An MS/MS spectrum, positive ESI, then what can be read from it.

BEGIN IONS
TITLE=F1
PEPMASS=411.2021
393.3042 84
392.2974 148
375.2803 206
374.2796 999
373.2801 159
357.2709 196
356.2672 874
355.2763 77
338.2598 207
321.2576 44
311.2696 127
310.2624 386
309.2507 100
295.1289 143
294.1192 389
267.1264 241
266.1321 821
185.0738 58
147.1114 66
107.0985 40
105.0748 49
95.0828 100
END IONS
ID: Ion formula C22H27N4O4+; adduct and structure open. This scan alone may not settle the call. Much of the strong signal is not assigned to this ion. Retention 18.8 min.

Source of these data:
Source: Micromonospora aurantiaca
Mass spectrometer: micrOTOF-Q II
Preparation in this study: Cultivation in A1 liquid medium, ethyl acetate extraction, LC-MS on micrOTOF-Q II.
Medium: A1 liquid medium
Material: culture extract
Extract: ethyl acetate
Dataset: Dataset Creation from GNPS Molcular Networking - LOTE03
